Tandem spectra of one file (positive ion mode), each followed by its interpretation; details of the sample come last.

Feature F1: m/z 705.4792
87.0429 3 C4H7O2+
89.0610 6 C4H9O2+
121.0635 5 C8H9O+
131.0627 2
133.0856 32 C6H13O3+
163.1086 10
163.1373 3
165.0871 4
175.0989 4
177.1111 17 C8H17O4+
191.1030 2
207.1390 3 C13H19O2+
209.1187 3 C12H17O3+
211.1309 5 C12H19O3+
221.1390 11 C10H21O5+
247.2043 29 C17H27O+
253.1486 4
255.1616 3 C14H23O4+
265.1628 4 C12H25O6+
273.2199 3 C19H29O+
291.2299 28 C19H31O2+
292.2315 6
297.1700 4 C16H25O5+
309.1871 4
310.1964 2
317.2448 3 C21H33O2+
335.2550 5 C21H35O3+
353.2208 5
379.2926 3
394.2281 4
423.3068 3 C25H43O5+
579.3391 6 C28H51O12+ (loss of C9H18)
618.4323 4
661.4669 3
671.3362 3
705.4815 100 C37H69O12+ precursor
Result: Tentative composition C37H69O12+. Confidence 0.67. Eluted at 6.5 min.
Chance of each structure for C37H68O12 [M+H]+: CCCCCCCCCc1ccc(OCCOCCOCCOCCOCCOCCOCCOCCOCCOCCOCCO)cc1, p=0.34; CCCCCCC(C)(C)c1ccc(OCCOCCOCCOCCOCCOCCOCCOCCOCCOCCOCCO)cc1, p=0.10; something else, p=0.56

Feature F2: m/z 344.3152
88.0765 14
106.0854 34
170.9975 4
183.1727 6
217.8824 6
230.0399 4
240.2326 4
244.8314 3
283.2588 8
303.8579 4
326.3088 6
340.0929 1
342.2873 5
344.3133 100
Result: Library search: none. Tentative formulas, best first: C20H42NO3+ 0.63. If right, neutral C20H41NO3, [M+H]+. If C20H42NO3+: fragments: 326.3088 C20H40NO2+, 240.2326 C15H30NO+, 183.1727 C12H23O+, 106.0854 C4H12NO2+, 88.0765 C4H10NO+. Eluted at 6.7 min.

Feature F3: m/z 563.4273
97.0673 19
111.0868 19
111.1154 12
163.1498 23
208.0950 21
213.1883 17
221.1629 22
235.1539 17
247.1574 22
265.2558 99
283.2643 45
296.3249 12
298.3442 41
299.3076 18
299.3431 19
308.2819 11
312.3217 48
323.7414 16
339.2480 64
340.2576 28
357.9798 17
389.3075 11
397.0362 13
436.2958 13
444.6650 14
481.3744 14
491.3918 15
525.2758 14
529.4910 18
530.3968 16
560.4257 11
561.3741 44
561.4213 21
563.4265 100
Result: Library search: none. No formula scored well. Low-mass fragments fit 163.1498 C12H19+, 111.1154 C8H15+. Eluted at 7.8 min.

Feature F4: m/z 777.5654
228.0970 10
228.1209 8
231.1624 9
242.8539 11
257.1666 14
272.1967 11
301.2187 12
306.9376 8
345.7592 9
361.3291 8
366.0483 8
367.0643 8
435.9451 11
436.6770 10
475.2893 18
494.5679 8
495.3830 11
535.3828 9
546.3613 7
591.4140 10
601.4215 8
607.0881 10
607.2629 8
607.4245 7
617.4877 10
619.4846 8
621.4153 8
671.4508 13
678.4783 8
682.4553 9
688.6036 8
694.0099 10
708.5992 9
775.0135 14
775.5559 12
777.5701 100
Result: Tentative composition C40H82NaO12+. This ion alone may not settle the call. Eluted at 8.5 min.

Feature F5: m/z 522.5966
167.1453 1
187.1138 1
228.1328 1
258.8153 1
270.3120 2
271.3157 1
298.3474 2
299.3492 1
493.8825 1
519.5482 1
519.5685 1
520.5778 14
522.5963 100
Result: Tentative composition C36H76N+. Eluted at 8.9 min.

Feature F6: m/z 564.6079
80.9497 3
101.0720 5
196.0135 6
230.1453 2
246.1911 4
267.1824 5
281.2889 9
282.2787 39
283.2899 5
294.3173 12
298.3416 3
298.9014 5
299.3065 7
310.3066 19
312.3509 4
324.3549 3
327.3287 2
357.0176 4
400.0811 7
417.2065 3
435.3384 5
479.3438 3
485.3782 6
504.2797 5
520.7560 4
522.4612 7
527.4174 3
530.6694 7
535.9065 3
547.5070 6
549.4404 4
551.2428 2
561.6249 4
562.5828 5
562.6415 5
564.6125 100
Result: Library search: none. Tentative formulas, best first: C38H78NO+ 0.11. Low-mass fragments fit 101.0720 C4H9N2O+. Eluted at 9.0 min.

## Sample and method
Sample origin: Homo sapiens
Instrument: maXis
Preparation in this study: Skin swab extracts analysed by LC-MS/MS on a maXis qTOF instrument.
Material: skin swab extract
Project: skin swabs
